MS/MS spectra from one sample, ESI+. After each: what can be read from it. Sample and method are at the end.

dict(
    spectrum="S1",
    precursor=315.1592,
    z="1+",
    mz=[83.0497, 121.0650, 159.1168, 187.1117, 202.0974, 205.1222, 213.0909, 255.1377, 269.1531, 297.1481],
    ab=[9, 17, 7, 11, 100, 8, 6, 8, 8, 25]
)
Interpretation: Ion formula C19H23O4+; adduct and structure open. RT 395 s.

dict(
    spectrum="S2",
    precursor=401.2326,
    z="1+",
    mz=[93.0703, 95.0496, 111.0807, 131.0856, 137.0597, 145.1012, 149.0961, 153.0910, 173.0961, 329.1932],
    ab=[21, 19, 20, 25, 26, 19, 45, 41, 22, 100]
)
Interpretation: Ion C24H33O5+, likely [M+H]+ of C24H32O5; structure open. RT 396 s.
Annotated peaks: 173.0961: C12H13O+; 153.0910: C9H13O2+; 137.0597: C8H9O2+; 131.0856: C10H11+; 111.0807: C7H11O+; 95.0496: C6H7O+; 93.0703: C7H9+

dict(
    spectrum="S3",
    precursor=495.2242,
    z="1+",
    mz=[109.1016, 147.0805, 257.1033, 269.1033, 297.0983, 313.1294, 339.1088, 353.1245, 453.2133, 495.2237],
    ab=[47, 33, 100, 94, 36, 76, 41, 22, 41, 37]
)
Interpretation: Ion C26H31N4O6+, likely [M+H]+ of C26H30N4O6; structure open. RT 399 s.
Annotated peaks: 495.2237: C26H31N4O6+ (precursor); 453.2133: C24H29N4O5+ (loss of C2H2O); 353.1245: C18H17N4O4+; 339.1088: C17H15N4O4+; 313.1294: C16H17N4O3+; 297.0983: C15H13N4O3+; 269.1033: C14H13N4O2+; 257.1033: C13H13N4O2+; 147.0805: C10H11O+; 109.1016: C8H13+

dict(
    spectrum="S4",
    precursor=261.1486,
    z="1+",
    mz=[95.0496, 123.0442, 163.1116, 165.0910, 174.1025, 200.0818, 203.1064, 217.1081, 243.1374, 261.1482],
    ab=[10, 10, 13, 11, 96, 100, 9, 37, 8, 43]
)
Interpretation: Ion C16H21O3+, likely [M+H]+ of C16H20O3; structure open. RT 408 s.

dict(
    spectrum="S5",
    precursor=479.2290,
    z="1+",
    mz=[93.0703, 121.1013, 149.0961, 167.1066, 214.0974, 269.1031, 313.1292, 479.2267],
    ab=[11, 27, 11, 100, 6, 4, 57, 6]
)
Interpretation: Ion C26H31N4O5+, likely [M+H]+ of C26H30N4O5; structure open. A better scan would help confirm this. RT 412 s.
Annotated peaks: 479.2267: C26H31N4O5+ (precursor); 313.1292: C16H17N4O3+; 269.1031: C14H13N4O2+; 214.0974: C12H12N3O+; 167.1066: C10H15O2+; 93.0703: C7H9+

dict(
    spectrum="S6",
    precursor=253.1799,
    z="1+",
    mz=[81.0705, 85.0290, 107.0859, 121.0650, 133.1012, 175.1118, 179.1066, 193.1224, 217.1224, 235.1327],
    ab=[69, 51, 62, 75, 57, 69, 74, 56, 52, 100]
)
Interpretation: Ion C15H25O3+, likely [M+H]+ of C15H24O3; structure open. RT 416 s.
Annotated peaks: 193.1224: C12H17O2+ (loss of C3H8O); 179.1066: C11H15O2+ (loss of C4H10O); 175.1118: C12H15O+ (loss of C3H10O2); 121.0650: C8H9O+; 107.0859: C8H11+; 85.0290: C4H5O2+; 81.0705: C6H9+

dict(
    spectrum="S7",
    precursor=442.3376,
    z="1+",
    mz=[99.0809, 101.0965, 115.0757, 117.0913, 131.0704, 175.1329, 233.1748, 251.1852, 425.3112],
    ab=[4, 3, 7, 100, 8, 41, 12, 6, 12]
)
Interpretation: Likely PPG (7), CC(O)COC(C)COC(C)COC(C)COC(C)COC(C)COC(C)CO (C21H44O8, [M+NH4]+). RT 420 s.
Chance of each structure for C21H44O8 [M+NH4]+: PPG (7), CC(O)COC(C)COC(C)COC(C)COC(C)COC(C)COC(C)CO: 0.76; CC(O)COCC(C)OCC(C)OCC(C)OCC(C)OCC(C)OCC(C)O: 0.04; other: 0.20
Annotated peaks: 425.3112: C21H45O8+ (loss of NH3); 251.1852: C12H27O5+; 233.1748: C12H25O4+; 175.1329: C9H19O3+; 131.0704: C6H11O3+; 117.0913: C6H13O2+; 115.0757: C6H11O2+

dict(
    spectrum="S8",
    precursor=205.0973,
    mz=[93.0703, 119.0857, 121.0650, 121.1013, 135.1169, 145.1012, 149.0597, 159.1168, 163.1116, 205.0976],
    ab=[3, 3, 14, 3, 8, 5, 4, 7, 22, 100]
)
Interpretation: Ion formula C11H13N2O2+; adduct and structure open. RT 431 s.

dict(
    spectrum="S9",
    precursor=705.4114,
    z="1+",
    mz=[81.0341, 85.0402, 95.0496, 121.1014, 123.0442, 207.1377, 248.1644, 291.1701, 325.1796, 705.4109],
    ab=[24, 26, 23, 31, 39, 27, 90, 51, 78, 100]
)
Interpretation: Fragments with one fitting formula: 123.0442 C7H7O2+, 95.0496 C6H7O+, 85.0402 C3H5N2O+. Candidate ion formulas, none certain: C41H57N2O8+ (95% of fragment height). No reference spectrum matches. RT 437 s.

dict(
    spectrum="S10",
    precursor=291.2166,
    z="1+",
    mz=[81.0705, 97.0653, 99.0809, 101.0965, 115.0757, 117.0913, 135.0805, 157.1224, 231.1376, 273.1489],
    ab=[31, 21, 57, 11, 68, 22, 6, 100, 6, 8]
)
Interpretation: Ion C15H31O5+, likely [M+H]+ of C15H30O5; structure open. RT 442 s.
Annotated peaks: 157.1224: C9H17O2+; 117.0913: C6H13O2+; 115.0757: C6H11O2+; 101.0965: C6H13O+; 99.0809: C6H11O+; 97.0653: C6H9O+; 81.0705: C6H9+

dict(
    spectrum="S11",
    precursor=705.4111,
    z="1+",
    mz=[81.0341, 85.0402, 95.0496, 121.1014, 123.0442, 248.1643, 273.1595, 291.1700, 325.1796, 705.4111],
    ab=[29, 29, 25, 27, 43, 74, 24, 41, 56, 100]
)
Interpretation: Fragments with one fitting formula: 123.0442 C7H7O2+, 95.0496 C6H7O+, 85.0402 C3H5N2O+, 81.0341 C5H5O+. Candidate ion formulas, none certain: C41H57N2O8+ (100% of fragment height). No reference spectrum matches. RT 444 s.

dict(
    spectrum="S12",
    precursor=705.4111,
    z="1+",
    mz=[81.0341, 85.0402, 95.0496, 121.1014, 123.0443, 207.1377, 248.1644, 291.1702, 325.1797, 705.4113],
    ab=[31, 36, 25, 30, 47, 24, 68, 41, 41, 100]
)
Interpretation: Fragments with one fitting formula: 123.0443 C7H7O2+, 95.0496 C6H7O+, 85.0402 C3H5N2O+. Candidate ion formulas, none certain: C41H57N2O8+ (94% of fragment height). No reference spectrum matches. RT 451 s.

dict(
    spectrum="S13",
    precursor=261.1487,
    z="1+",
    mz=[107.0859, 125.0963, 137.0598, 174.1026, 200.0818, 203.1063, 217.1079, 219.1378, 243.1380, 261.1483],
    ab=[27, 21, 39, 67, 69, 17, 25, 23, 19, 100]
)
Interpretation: Ion C16H21O3+, likely [M+H]+ of C16H20O3; structure open. RT 457 s.
Annotated peaks: 261.1483: C16H21O3+ (precursor); 243.1380: C16H19O2+ (loss of H2O); 219.1378: C14H19O2+ (loss of C2H2O); 203.1063: C13H15O2+ (loss of C3H6O); 137.0598: C8H9O2+; 125.0963: C8H13O+; 107.0859: C8H11+

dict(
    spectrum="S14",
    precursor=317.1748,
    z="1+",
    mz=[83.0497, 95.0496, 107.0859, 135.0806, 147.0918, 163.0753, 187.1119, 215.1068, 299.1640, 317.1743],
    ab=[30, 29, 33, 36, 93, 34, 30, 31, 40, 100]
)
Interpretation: Ion formula C19H25O4+; adduct and structure open. RT 458 s.
Annotated peaks: 317.1743: C19H25O4+ (precursor); 299.1640: C19H23O3+ (loss of H2O); 215.1068: C14H15O2+; 187.1119: C13H15O+; 163.0753: C10H11O2+; 107.0859: C8H11+; 95.0496: C6H7O+; 83.0497: C5H7O+

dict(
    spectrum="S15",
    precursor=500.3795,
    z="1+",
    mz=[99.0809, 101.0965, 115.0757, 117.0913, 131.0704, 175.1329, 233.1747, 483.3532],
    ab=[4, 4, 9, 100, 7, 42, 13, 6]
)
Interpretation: Likely PPG (8), CC(O)COC(C)COC(C)COC(C)COC(C)COC(C)COC(C)COC(C)CO (C24H50O9, [M+NH4]+). Likely class: Organooxygen compounds. RT 461 s.
Chance of each structure for C24H50O9 [M+NH4]+: PPG (8), CC(O)COC(C)COC(C)COC(C)COC(C)COC(C)COC(C)COC(C)CO: 0.77; OCCCOCCCOCCCOCCCOCCCOCCCOCCCOCCCO: 0.05; CC(O)COC(C)COC(C)COC(C)COCC(C)OCC(C)OCC(C)OCC(C)O: 0.04; other: 0.14
Annotated peaks: 483.3532: C24H51O9+ (loss of NH3); 233.1747: C12H25O4+; 175.1329: C9H19O3+; 131.0704: C6H11O3+; 117.0913: C6H13O2+; 115.0757: C6H11O2+

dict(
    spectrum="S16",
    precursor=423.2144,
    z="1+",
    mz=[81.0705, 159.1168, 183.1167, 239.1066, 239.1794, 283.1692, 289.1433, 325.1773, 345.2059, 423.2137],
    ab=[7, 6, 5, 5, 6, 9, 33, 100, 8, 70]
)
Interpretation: Best ion formula, uncertain: C24H32NaO5+. This ion alone may not settle the call. RT 465 s.
Annotated peaks: 423.2137: C24H32NaO5+ (precursor); 345.2059: C21H29O4+ (loss of C3H3NaO); 325.1773: C19H26NaO3+ (loss of C5H6O2); 289.1433: C17H21O4+; 283.1692: C19H23O2+; 239.1794: C18H23+; 239.1066: C16H15O2+; 183.1167: C14H15+; 159.1168: C12H15+; 81.0705: C6H9+

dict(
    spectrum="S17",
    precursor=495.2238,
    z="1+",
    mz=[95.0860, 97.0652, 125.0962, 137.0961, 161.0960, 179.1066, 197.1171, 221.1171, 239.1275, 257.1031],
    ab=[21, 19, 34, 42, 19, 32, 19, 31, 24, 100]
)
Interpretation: Best ion formula, uncertain: C26H31N4O6+. This ion alone may not settle the call. RT 467 s.
Annotated peaks: 239.1275: C13H19O4+; 221.1171: C13H17O3+; 197.1171: C11H17O3+; 179.1066: C11H15O2+; 161.0960: C11H13O+; 137.0961: C9H13O+; 125.0962: C8H13O+; 97.0652: C6H9O+; 95.0860: C7H11+

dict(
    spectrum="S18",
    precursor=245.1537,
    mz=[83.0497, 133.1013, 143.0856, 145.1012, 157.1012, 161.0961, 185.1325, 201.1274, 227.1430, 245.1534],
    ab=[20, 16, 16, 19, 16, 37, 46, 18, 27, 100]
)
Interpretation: Mass differences fit H2O to 227.1430, C2H4O2 to 185.1325. Fragments with one fitting formula: 157.1012 C12H13+, 143.0856 C11H11+. No confident formula. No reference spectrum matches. RT 470 s.

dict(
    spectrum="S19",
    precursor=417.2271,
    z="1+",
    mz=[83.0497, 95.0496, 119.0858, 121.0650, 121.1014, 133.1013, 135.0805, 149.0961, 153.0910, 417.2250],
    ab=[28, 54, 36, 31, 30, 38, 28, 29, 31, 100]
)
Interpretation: Candidate ion formulas, none certain: C24H33O6+ (100% of fragment height). Under C24H33O6+: peaks explained: 153.0910 C9H13O2+, 121.0650 C8H9O+, 119.0858 C9H11+, 95.0496 C6H7O+, 83.0497 C5H7O+. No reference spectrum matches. RT 470 s.

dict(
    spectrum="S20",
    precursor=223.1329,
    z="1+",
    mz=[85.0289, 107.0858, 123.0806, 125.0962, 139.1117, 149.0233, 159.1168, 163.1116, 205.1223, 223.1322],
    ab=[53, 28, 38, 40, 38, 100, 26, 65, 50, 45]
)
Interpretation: Ion C13H19O3+, likely [M+H]+ of C13H18O3; structure open. RT 472 s.
Annotated peaks: 223.1322: C13H19O3+ (precursor); 205.1223: C13H17O2+ (loss of H2O); 163.1116: C11H15O+ (loss of C2H4O2); 159.1168: C12H15+ (loss of CH2O2 + H2O); 139.1117: C9H15O+ (loss of C4H4O2); 125.0962: C8H13O+ (loss of C5H6O2); 107.0858: C8H11+; 85.0289: C4H5O2+

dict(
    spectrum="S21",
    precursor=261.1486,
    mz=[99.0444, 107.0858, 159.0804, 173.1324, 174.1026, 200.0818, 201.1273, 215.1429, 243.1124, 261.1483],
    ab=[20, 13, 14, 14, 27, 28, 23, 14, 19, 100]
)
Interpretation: Ion C16H21O3+, likely [M+H]+ of C16H20O3; structure open. RT 473 s.
Annotated peaks: 261.1483: C16H21O3+ (precursor); 215.1429: C15H19O+ (loss of CH2O2); 201.1273: C14H17O+ (loss of C2H4O2); 173.1324: C13H17+ (loss of C3H4O3); 159.0804: C11H11O+; 107.0858: C8H11+; 99.0444: C5H7O2+

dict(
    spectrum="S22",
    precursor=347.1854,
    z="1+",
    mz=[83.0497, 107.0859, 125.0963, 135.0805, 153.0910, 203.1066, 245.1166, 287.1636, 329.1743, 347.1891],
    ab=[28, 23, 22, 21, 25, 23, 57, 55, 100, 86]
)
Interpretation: Mass differences fit H2O to 329.1743, C2H4O2 to 287.1636. Fragments with one fitting formula: 125.0963 C8H13O+, 107.0859 C8H11+, 83.0497 C5H7O+. No confident formula. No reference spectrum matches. RT 482 s.

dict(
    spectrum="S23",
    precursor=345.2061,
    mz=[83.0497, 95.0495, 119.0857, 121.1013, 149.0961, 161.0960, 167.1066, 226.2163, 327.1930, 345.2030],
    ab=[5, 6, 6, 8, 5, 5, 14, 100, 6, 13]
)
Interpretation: Ion formula C21H29O4+; adduct and structure open. Much of the strong signal is not assigned to this ion. RT 504 s.

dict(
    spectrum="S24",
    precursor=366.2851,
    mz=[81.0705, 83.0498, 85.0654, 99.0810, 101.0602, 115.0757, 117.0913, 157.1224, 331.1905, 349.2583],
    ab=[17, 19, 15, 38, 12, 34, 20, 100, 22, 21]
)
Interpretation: Ion C18H40NO6+, likely [M+NH4]+ of C18H36O6; structure open. RT 504 s.
Chance of each structure for C18H36O6 [M+NH4]+: CC1COC(C)COC(C)COC(C)COC(C)COC(C)CO1: 0.07; 1,5,9,13,17,21-hexaoxacyclotetracosane, C1COCCCOCCCOCCCOCCCOCCCOC1: 0.04; C=CCOCC(C)OCC(C)OCC(C)OCC(C)OCC(C)O: 0.04; other: 0.85
Annotated peaks: 349.2583: C18H37O6+ (loss of NH3); 157.1224: C9H17O2+; 117.0913: C6H13O2+; 115.0757: C6H11O2+; 101.0602: C5H9O2+; 99.0810: C6H11O+; 85.0654: C5H9O+; 83.0498: C5H7O+; 81.0705: C6H9+

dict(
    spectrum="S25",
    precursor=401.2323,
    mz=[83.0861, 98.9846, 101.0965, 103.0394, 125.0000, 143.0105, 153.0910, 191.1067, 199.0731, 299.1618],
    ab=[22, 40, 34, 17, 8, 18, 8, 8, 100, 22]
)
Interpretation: Best ion formula, uncertain: C24H33O5+. Much of the strong signal is not assigned to this ion. RT 505 s.

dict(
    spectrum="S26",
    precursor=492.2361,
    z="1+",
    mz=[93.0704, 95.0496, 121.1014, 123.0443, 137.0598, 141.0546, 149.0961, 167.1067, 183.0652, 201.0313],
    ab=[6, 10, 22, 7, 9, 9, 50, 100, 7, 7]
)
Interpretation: Fragments with one fitting formula: 141.0546 C7H9O3+, 137.0598 C8H9O2+, 123.0443 C7H7O2+, 95.0496 C6H7O+, 93.0704 C7H9+. Candidate ion formulas, none certain: C22H39NO9P+ (94% of fragment height). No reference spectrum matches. RT 506 s.

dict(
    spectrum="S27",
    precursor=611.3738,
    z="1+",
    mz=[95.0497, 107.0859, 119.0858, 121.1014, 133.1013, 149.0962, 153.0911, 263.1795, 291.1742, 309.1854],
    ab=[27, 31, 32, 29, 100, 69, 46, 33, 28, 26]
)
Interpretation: Candidate ion formulas, none certain: C40H51O5+ (100% of fragment height). The first would be C40H50O5 as [M+H]+. Under C40H51O5+: main product ions: 309.1854 C21H25O2+, 291.1742 C21H23O+, 263.1795 C20H23+, 153.0911 C9H13O2+, 119.0858 C9H11+, 107.0859 C8H11+, 95.0497 C6H7O+. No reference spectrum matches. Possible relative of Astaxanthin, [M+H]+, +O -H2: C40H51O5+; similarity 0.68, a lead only. RT 508 s.

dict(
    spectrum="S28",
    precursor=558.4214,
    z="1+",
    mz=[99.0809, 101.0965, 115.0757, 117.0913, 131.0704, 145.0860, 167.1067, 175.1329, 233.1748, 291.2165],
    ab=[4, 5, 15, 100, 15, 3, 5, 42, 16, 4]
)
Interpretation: [M+NH4]+ of C27H56O10; best candidate, uncertain: PPG (9), CC(O)COC(C)COC(C)COC(C)COC(C)COC(C)COC(C)COC(C)COC(C)CO. RT 509 s.
Chance of each structure for C27H56O10 [M+NH4]+: PPG (9), CC(O)COC(C)COC(C)COC(C)COC(C)COC(C)COC(C)COC(C)COC(C)CO: 0.65; other: 0.35
Annotated peaks: 291.2165: C15H31O5+; 233.1748: C12H25O4+; 175.1329: C9H19O3+; 167.1067: C10H15O2+; 131.0704: C6H11O3+; 117.0913: C6H13O2+; 115.0757: C6H11O2+; 101.0965: C6H13O+; 99.0809: C6H11O+

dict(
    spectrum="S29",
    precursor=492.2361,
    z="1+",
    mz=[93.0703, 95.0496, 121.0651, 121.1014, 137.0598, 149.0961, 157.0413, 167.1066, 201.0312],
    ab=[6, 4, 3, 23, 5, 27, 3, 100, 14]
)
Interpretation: Fragments with one fitting formula: 93.0703 C7H9+. Candidate ion formulas, none certain: C22H39NO9P+ (97% of fragment height). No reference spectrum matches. RT 515 s.

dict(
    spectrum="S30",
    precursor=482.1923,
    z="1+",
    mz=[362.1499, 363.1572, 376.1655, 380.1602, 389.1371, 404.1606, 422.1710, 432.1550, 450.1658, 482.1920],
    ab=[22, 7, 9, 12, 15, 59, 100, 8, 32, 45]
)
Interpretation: Ion C25H28N3O7+, likely [M+H]+ of C25H27N3O7; structure open. RT 517 s.
Annotated peaks: 482.1920: C25H28N3O7+ (precursor); 450.1658: C24H24N3O6+ (loss of CH4O); 432.1550: C24H22N3O5+ (loss of CH6O2); 422.1710: C23H24N3O5+ (loss of C2H4O2); 404.1606: C23H22N3O4+ (loss of C2H6O3); 389.1371: C22H19N3O4+•; 380.1602: C21H22N3O4+; 376.1655: C22H22N3O3+; 362.1499: C21H20N3O3+

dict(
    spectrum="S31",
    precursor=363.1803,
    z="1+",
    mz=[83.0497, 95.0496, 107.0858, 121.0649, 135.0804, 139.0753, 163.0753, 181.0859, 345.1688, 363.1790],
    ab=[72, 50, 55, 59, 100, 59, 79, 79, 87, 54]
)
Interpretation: Ion C20H27O6+, likely [M+H]+ of C20H26O6; structure open. RT 518 s.
Annotated peaks: 363.1790: C20H27O6+ (precursor); 181.0859: C10H13O3+; 163.0753: C10H11O2+; 139.0753: C8H11O2+; 121.0649: C8H9O+; 107.0858: C8H11+; 95.0496: C6H7O+; 83.0497: C5H7O+

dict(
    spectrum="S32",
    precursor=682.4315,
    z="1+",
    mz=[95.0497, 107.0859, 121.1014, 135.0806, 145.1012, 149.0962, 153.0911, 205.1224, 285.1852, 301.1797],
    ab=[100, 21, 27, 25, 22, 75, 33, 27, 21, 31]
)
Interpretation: Best ion formula, uncertain: C40H60NO8+. RT 519 s.
Annotated peaks: 301.1797: C19H25O3+; 285.1852: C19H25O2+; 205.1224: C13H17O2+; 153.0911: C9H13O2+; 107.0859: C8H11+; 95.0497: C6H7O+

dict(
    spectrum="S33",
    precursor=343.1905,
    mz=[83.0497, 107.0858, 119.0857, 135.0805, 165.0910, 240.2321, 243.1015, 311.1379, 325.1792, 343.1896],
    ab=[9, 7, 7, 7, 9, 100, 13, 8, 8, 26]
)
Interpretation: Ion formula C21H27O4+; adduct and structure open. Much of the strong signal is not assigned to this ion. RT 520 s.

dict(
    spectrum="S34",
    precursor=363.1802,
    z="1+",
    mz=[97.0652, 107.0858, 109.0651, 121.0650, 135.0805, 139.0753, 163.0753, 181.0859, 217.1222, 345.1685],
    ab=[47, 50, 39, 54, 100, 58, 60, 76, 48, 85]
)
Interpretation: Ion C20H27O6+, likely [M+H]+ of C20H26O6; structure open. RT 523 s.
Annotated peaks: 217.1222: C14H17O2+; 181.0859: C10H13O3+; 163.0753: C10H11O2+; 139.0753: C8H11O2+; 121.0650: C8H9O+; 109.0651: C7H9O+; 107.0858: C8H11+; 97.0652: C6H9O+

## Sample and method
Species named by the depositors: Bacillariophyta
Instrument: Q Exactive
Study design: The design appears to include several culture groups (coded 1, 2 and C) with blanks and a pooled QC.
Preparation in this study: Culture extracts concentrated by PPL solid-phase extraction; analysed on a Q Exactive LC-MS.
Extract: PPL solid-phase extraction
Study: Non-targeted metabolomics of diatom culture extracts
